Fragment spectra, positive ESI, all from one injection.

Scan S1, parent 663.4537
52.9096 (2)
52.9865 (2)
57.0707 (3)
64.0776 (2)
303.6710 (2)
330.3031 (3)
337.1524 (3)
439.2023 (30) C26H32O4P+
495.2649 (100) C30H40O4P+
519.7334 (3)
551.3274 (70) C34H48O4P+
574.9511 (3)
607.3884 (35) C38H56O4P+
663.4525 (11) C42H64O4P+ precursor
ID: Likely Tris(2,4-di-tert-butylphenyl)phosphate, CC(C)(C)c1ccc(OP(=O)(Oc2ccc(C(C)(C)C)cc2C(C)(C)C)Oc2ccc(C(C)(C)C)cc2C(C)(C)C)c(C(C)(C)C)c1 (C42H63O4P, [M+H]+). Class: Organic phosphoric acids and derivatives. Estimated probability 0.80. It comes off at 7.4 min.
Ranked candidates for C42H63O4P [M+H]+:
  Tris(2,4-di-tert-butylphenyl)phosphate, CC(C)(C)c1ccc(OP(=O)(Oc2ccc(C(C)(C)C)cc2C(C)(C)C)Oc2ccc(C(C)(C)C)cc2C(C)(C)C)c(C(C)(C)C)c1, p=0.80
  tris(3,5-ditert-butylphenyl) phosphate, CC(C)(C)c1cc(OP(=O)(Oc2cc(C(C)(C)C)cc(C(C)(C)C)c2)Oc2cc(C(C)(C)C)cc(C(C)(C)C)c2)cc(C(C)(C)C)c1, p=0.04
  not listed, p=0.16

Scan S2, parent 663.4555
65.9780 (2)
125.0814 (3)
184.0723 (5)
307.9559 (3)
397.4200 (4)
429.0840 (3)
439.2020 (24) C26H32O4P+
495.2649 (100) C30H40O4P+
551.3270 (62) C34H48O4P+
557.1345 (3)
607.3915 (28) C38H56O4P+
ID: Likely Tris(2,4-di-tert-butylphenyl)phosphate, CC(C)(C)c1ccc(OP(=O)(Oc2ccc(C(C)(C)C)cc2C(C)(C)C)Oc2ccc(C(C)(C)C)cc2C(C)(C)C)c(C(C)(C)C)c1 (C42H63O4P, [M+H]+). Class: Organic phosphoric acids and derivatives. Estimated probability 0.80. It comes off at 7.4 min.
Ranked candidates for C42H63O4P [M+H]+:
  Tris(2,4-di-tert-butylphenyl)phosphate, CC(C)(C)c1ccc(OP(=O)(Oc2ccc(C(C)(C)C)cc2C(C)(C)C)Oc2ccc(C(C)(C)C)cc2C(C)(C)C)c(C(C)(C)C)c1, p=0.80
  tris(3,5-ditert-butylphenyl) phosphate, CC(C)(C)c1cc(OP(=O)(Oc2cc(C(C)(C)C)cc(C(C)(C)C)c2)Oc2cc(C(C)(C)C)cc(C(C)(C)C)c2)cc(C(C)(C)C)c1, p=0.04
  not listed, p=0.16

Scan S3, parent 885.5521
170.9207 (4)
191.2139 (4)
376.2191 (4)
547.2325 (81) C33H31N4O4+
579.2578 (8) C34H35N4O5+
606.2446 (21) C35H34N4O6+•
607.2534 (100) C35H35N4O6+
745.6044 (6)
825.4828 (5) C53H65N2O6+
885.5529 (5) C55H73N4O6+ precursor
ID: Tentatively Pheophytin-b, C=Cc1c(C)c2cc3nc(c4c5[nH]c(cc6nc(cc1[nH]2)C(C=O)=C6CC)c(C)c5C(=O)C4C(=O)OC)C(CCC(=O)OCC=C(C)CCCC(C)CCCC(C)CCCC(C)C)C3C or a related isomer (C55H72N4O6, [M+H]+). Class: Tetrapyrroles and derivatives. Estimated probability 0.66. It comes off at 7.4 min.
Ranked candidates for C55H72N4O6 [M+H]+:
  Pheophytin-b, C=Cc1c(C)c2cc3nc(c4c5[nH]c(cc6nc(cc1[nH]2)C(C=O)=C6CC)c(C)c5C(=O)C4C(=O)OC)C(CCC(=O)OCC=C(C)CCCC(C)CCCC(C)CCCC(C)C)C3C, p=0.66
  not listed, p=0.34

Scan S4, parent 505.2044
57.0271 (2)
115.8905 (4)
239.9749 (5)
265.0677 (5) C11H14NaO6+
321.1322 (6) C17H21O6+
326.8938 (4)
371.1090 (8) C18H20NaO7+
397.2630 (4)
399.1046 (14)
403.1356 (20) C19H24NaO8+
431.1303 (100) C20H24NaO9+
489.7238 (4)
505.2035 (82) C24H34NaO10+ precursor
ID: Ion formula probably C24H34NaO10+. A better scan would help confirm this. Estimated probability 0.84. It comes off at 6.9 min.

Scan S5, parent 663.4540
65.0317 (3)
164.1378 (3)
212.8459 (3)
239.0418 (3)
297.9104 (4)
439.2014 (22) C26H32O4P+
494.0566 (4)
495.2644 (100) C30H40O4P+
551.3279 (58) C34H48O4P+
607.3909 (31) C38H56O4P+
663.4525 (9) C42H64O4P+ precursor
ID: Likely Tris(2,4-di-tert-butylphenyl)phosphate, CC(C)(C)c1ccc(OP(=O)(Oc2ccc(C(C)(C)C)cc2C(C)(C)C)Oc2ccc(C(C)(C)C)cc2C(C)(C)C)c(C(C)(C)C)c1 (C42H63O4P, [M+H]+). Class: Organic phosphoric acids and derivatives. Estimated probability 0.80. It comes off at 7.4 min.
Ranked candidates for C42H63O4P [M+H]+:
  Tris(2,4-di-tert-butylphenyl)phosphate, CC(C)(C)c1ccc(OP(=O)(Oc2ccc(C(C)(C)C)cc2C(C)(C)C)Oc2ccc(C(C)(C)C)cc2C(C)(C)C)c(C(C)(C)C)c1, p=0.80
  tris(3,5-ditert-butylphenyl) phosphate, CC(C)(C)c1cc(OP(=O)(Oc2cc(C(C)(C)C)cc(C(C)(C)C)c2)Oc2cc(C(C)(C)C)cc(C(C)(C)C)c2)cc(C(C)(C)C)c1, p=0.04
  not listed, p=0.16

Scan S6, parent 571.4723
55.0550 (16) C4H7+
57.0705 (13) C4H9+
67.0547 (14) C5H7+
69.0704 (32) C5H9+
79.0547 (17) C6H7+
81.0704 (22) C6H9+
83.0859 (41) C6H11+
93.0701 (20) C7H9+
95.0858 (23) C7H11+
97.1014 (37) C7H13+
107.0856 (17) C8H11+
121.1012 (20) C9H13+
135.1168 (17) C10H15+
571.4708 (100) C37H63O4+ precursor
ID: Ion formula probably C37H63O4+. It comes off at 7.3 min.

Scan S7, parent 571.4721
55.0550 (17) C4H7+
57.0706 (14) C4H9+
67.0548 (15) C5H7+
69.0705 (32) C5H9+
71.0861 (16) C5H11+
79.0547 (18) C6H7+
81.0703 (22) C6H9+
83.0860 (38) C6H11+
93.0702 (23) C7H9+
95.0859 (24) C7H11+
97.1015 (41) C7H13+
121.1013 (22) C9H13+
135.1166 (17) C10H15+
571.4710 (100) C37H63O4+ precursor
ID: Ion formula probably C37H63O4+. It comes off at 7.3 min.

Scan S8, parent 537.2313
147.0435 (7) C9H7O2+
265.0688 (7) C11H14NaO6+
321.1291 (6) C15H22NaO6+
417.1495 (9)
431.1320 (10)
435.1607 (13) C20H28NaO9+
445.1465 (14)
463.1563 (100) C21H28NaO10+
501.2044 (8)
519.2200 (38) C25H36NaO10+
537.2299 (39) C25H38NaO11+ precursor
ID: Ion C25H38NaO11+, likely [M+Na]+ of C25H38O11; structure open. Estimated probability 0.81. It comes off at 7.1 min.

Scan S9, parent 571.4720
55.0550 (15) C4H7+
57.0705 (15) C4H9+
67.0548 (15) C5H7+
69.0704 (30) C5H9+
81.0703 (22) C6H9+
83.0859 (42) C6H11+
93.0702 (26) C7H9+
95.0857 (21) C7H11+
97.1015 (36) C7H13+
107.0857 (14) C8H11+
111.1168 (18) C8H15+
121.1013 (23) C9H13+
135.1167 (14) C10H15+
571.4712 (100) C37H63O4+ precursor
ID: Ion formula probably C37H63O4+. It comes off at 7.4 min.

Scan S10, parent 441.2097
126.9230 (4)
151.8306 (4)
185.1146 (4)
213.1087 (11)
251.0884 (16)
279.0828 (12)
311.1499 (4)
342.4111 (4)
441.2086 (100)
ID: Tentative formulas, best first: C20H34NaO9+ (score 0.10, explains 61%). It comes off at 7.2 min.

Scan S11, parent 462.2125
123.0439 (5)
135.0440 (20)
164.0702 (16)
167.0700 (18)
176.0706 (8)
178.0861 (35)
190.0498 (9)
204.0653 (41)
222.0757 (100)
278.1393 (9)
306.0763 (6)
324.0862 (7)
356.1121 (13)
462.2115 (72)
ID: Tentative formulas, best first: C24H32NO8+ (score 0.66, explains 82%). Assuming C24H32NO8+: main product ions: 278.1393 C15H20NO4+, 222.0757 C11H12NO4+, 204.0653 C11H10NO3+, 190.0498 C10H8NO3+, 178.0861 C10H12NO2+, 176.0706 C10H10NO2+, 167.0700 C9H11O3+, 164.0702 C9H10NO2+, 135.0440 C8H7O2+, 123.0439 C7H7O2+. It comes off at 7.2 min.

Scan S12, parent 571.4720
55.0549 (15) C4H7+
67.0548 (14) C5H7+
69.0705 (32) C5H9+
79.0547 (15) C6H7+
81.0704 (29) C6H9+
83.0860 (41) C6H11+
93.0702 (22) C7H9+
95.0858 (20) C7H11+
97.1015 (38) C7H13+
107.0856 (16) C8H11+
111.1169 (16) C8H15+
121.1013 (25) C9H13+
135.1166 (16) C10H15+
571.4709 (100) C37H63O4+ precursor
ID: Ion formula probably C37H63O4+. It comes off at 7.4 min.

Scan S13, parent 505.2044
63.8833 (3)
90.8715 (3)
265.0674 (7) C11H14NaO6+
279.0588 (4)
321.1290 (9)
371.1077 (6)
399.1042 (15)
403.1343 (21) C19H24NaO8+
427.9143 (4)
431.1310 (100) C20H24NaO9+
505.2034 (90) C24H34NaO10+ precursor
ID: Ion formula probably C24H34NaO10+. A better scan would help confirm this. Estimated probability 0.84. It comes off at 6.9 min.

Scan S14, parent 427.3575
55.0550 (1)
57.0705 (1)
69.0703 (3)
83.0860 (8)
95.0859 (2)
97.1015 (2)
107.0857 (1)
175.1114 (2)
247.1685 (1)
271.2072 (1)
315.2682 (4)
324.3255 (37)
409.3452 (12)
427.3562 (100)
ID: Ion C29H47O2+, likely [M+H]+ of C29H46O2; structure open. It comes off at 7.4 min.

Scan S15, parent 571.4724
55.0550 (17) C4H7+
57.0706 (17) C4H9+
67.0548 (22) C5H7+
69.0704 (28) C5H9+
79.0547 (20) C6H7+
81.0703 (25) C6H9+
83.0860 (42) C6H11+
93.0704 (25) C7H9+
95.0858 (29) C7H11+
97.1015 (39) C7H13+
107.0857 (18) C8H11+
111.1169 (15) C8H15+
121.1012 (23) C9H13+
571.4708 (100) C37H63O4+ precursor
ID: Ion formula probably C37H63O4+. It comes off at 7.3 min.

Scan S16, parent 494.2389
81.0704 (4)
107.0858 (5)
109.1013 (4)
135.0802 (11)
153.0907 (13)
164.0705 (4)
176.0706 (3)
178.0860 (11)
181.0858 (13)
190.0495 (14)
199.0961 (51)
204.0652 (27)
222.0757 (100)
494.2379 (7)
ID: Tentative formulas, best first: C25H36NO9+ (score 0.66, explains 93%); C26H40NO4S2+ (score 0.20, explains 93%). If right, neutral C25H32O9, [M+NH4]+. Assuming C25H36NO9+: fragments: 222.0757 C11H12NO4+, 204.0652 C11H10NO3+, 199.0961 C10H15O4+, 190.0495 C10H8NO3+, 181.0858 C10H13O3+, 178.0860 C10H12NO2+, 153.0907 C9H13O2+, 135.0802 C9H11O+, 107.0858 C8H11+, 81.0704 C6H9+. It comes off at 7.3 min.

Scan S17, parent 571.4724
57.0706 (18) C4H9+
69.0704 (31) C5H9+
71.0860 (15) C5H11+
79.0548 (18) C6H7+
81.0704 (25) C6H9+
83.0860 (38) C6H11+
93.0702 (23) C7H9+
95.0858 (20) C7H11+
97.1016 (38) C7H13+
107.0860 (18) C8H11+
109.1013 (13) C8H13+
121.1015 (30) C9H13+
135.1170 (15) C10H15+
571.4703 (100) C37H63O4+ precursor
ID: Ion formula probably C37H63O4+. It comes off at 7.2 min.

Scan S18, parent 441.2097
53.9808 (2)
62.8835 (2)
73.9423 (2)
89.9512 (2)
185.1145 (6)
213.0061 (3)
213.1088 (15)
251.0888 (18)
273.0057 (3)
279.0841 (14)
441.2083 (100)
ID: Tentative formulas, best first: C20H34NaO9+ (score 0.13, explains 61%). It comes off at 7.2 min.

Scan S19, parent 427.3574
55.0549 (1) C4H7+
57.0706 (2) C4H9+
69.0705 (3) C5H9+
71.0861 (1) C5H11+
83.0859 (7) C6H11+
95.0855 (1) C7H11+
97.1012 (2) C7H13+
107.0859 (1) C8H11+
109.1013 (1) C8H13+
315.2696 (5)
324.3254 (19)
342.7355 (1)
409.3458 (13) C29H45O+
427.3562 (100) C29H47O2+ precursor
ID: Ion C29H47O2+, likely [M+H]+ of C29H46O2; structure open. Estimated probability 0.76. It comes off at 7.4 min.
Ranked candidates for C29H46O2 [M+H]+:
  7-Oxostigmasterol, CCC(C=CC(C)C1CCC2C3C(=O)C=C4CC(O)CCC4(C)C3CCC12C)C(C)C, p=0.26
  CC(CCC(C)C1CCC2C3C(=O)C=C4CC(O)CCC4(C)C3CCC12C)C1CC1C, p=0.05
  CCC(C=CC(C)C1CCC2C3=CC(=O)C4CC(O)CCC4(C)C3CCC21C)C(C)C (in silico), p=0.03
  not listed, p=0.66

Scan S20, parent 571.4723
55.0549 (16) C4H7+
57.0705 (14) C4H9+
67.0548 (13) C5H7+
69.0705 (29) C5H9+
79.0547 (14) C6H7+
81.0703 (20) C6H9+
83.0860 (30) C6H11+
93.0701 (20) C7H9+
95.0858 (22) C7H11+
97.1015 (37) C7H13+
107.0855 (18) C8H11+
121.1012 (27) C9H13+
135.1167 (17) C10H15+
571.4717 (100) C37H63O4+ precursor
ID: Ion formula probably C37H63O4+. It comes off at 7.3 min.

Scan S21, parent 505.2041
54.0677 (5)
279.0853 (9) C14H15O6+
321.1302 (21) C15H22NaO6+
361.2052 (8)
362.6768 (7)
445.1820 (10) C22H30NaO8+
473.1782 (27) C23H30NaO9+
505.2034 (100) C24H34NaO10+ precursor
ID: Ion formula probably C24H34NaO10+. Estimated probability 0.86. It comes off at 6.9 min.

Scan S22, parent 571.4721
55.0549 (18) C4H7+
57.0706 (18) C4H9+
67.0549 (19) C5H7+
69.0704 (34) C5H9+
81.0704 (27) C6H9+
83.0860 (44) C6H11+
93.0701 (26) C7H9+
95.0857 (25) C7H11+
97.1014 (38) C7H13+
107.0856 (15) C8H11+
111.1168 (22) C8H15+
121.1011 (25) C9H13+
135.1166 (13) C10H15+
571.4710 (100) C37H63O4+ precursor
ID: Ion formula probably C37H63O4+. It comes off at 7.4 min.

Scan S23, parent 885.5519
117.9590 (6)
387.7601 (7)
546.2210 (7)
547.2342 (86) C33H31N4O4+
579.2582 (12) C34H35N4O5+
606.2437 (19)
607.2545 (100) C35H35N4O6+
885.5529 (12) C55H73N4O6+ precursor
ID: Tentatively Pheophytin-b, C=Cc1c(C)c2cc3nc(c4c5[nH]c(cc6nc(cc1[nH]2)C(C=O)=C6CC)c(C)c5C(=O)C4C(=O)OC)C(CCC(=O)OCC=C(C)CCCC(C)CCCC(C)CCCC(C)C)C3C or a related isomer (C55H72N4O6, [M+H]+). Class: Tetrapyrroles and derivatives. Estimated probability 0.66. It comes off at 7.4 min.
Ranked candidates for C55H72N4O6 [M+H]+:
  Pheophytin-b, C=Cc1c(C)c2cc3nc(c4c5[nH]c(cc6nc(cc1[nH]2)C(C=O)=C6CC)c(C)c5C(=O)C4C(=O)OC)C(CCC(=O)OCC=C(C)CCCC(C)CCCC(C)CCCC(C)C)C3C, p=0.66
  not listed, p=0.34

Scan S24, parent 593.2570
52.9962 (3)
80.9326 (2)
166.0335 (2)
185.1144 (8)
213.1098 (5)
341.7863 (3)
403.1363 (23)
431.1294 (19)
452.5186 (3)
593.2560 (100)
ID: Tentative formulas, best first: C28H42NaO12+ (score 0.18, explains 63%). It comes off at 7.0 min.

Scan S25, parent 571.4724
55.0549 (18) C4H7+
57.0708 (15)
67.0547 (17) C5H7+
69.0704 (26) C5H9+
81.0704 (19) C6H9+
83.0859 (43) C6H11+
93.0701 (22) C7H9+
95.0858 (27) C7H11+
97.1014 (36) C7H13+
107.0859 (17) C8H11+
111.1174 (15) C8H15+
121.1013 (18) C9H13+
135.1170 (16) C10H15+
571.4717 (100) C37H63O4+ precursor
ID: Ion formula probably C37H63O4+. It comes off at 7.3 min.

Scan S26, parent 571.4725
55.0549 (13) C4H7+
57.0706 (20) C4H9+
67.0548 (18) C5H7+
69.0705 (33) C5H9+
81.0705 (19) C6H9+
83.0860 (43) C6H11+
93.0700 (22) C7H9+
95.0859 (24) C7H11+
97.1012 (35) C7H13+
107.0858 (14) C8H11+
111.1170 (18) C8H15+
121.1012 (24) C9H13+
135.1169 (16) C10H15+
571.4711 (100) C37H63O4+ precursor
ID: Ion formula probably C37H63O4+. It comes off at 7.3 min.

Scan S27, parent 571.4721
55.0550 (24) C4H7+
57.0707 (15) C4H9+
67.0549 (19) C5H7+
69.0705 (36) C5H9+
79.0548 (18) C6H7+
81.0703 (25) C6H9+
83.0860 (43) C6H11+
93.0702 (23) C7H9+
95.0858 (27) C7H11+
97.1015 (44) C7H13+
107.0857 (21) C8H11+
111.1169 (15) C8H15+
121.1011 (27) C9H13+
571.4713 (100) C37H63O4+ precursor
ID: Ion formula probably C37H63O4+. It comes off at 7.4 min.

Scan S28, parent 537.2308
147.0434 (8) C9H7O2+
321.1293 (24) C15H22NaO6+
417.1492 (12)
431.1320 (16)
435.1619 (12) C20H28NaO9+
445.1475 (15)
463.1560 (100) C21H28NaO10+
501.2103 (13)
519.2212 (46) C25H36NaO10+
537.2272 (39) C25H38NaO11+ precursor
ID: Ion C25H38NaO11+, likely [M+Na]+ of C25H38O11; structure open. Estimated probability 0.81. It comes off at 6.9 min.

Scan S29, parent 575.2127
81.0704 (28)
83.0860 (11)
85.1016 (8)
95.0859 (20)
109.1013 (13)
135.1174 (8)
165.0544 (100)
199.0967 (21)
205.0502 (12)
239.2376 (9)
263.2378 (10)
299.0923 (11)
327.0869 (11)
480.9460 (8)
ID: By mass alone: 109.1013 C8H13+, 95.0859 C7H11+, 85.1016 C6H13+, 83.0860 C6H11+, 81.0704 C6H9+. It comes off at 7.3 min.

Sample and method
Sample origin: Olea europaea
Instrument: Orbitrap Fusion
This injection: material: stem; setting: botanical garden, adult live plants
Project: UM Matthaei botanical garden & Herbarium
Tags: Plant peptides
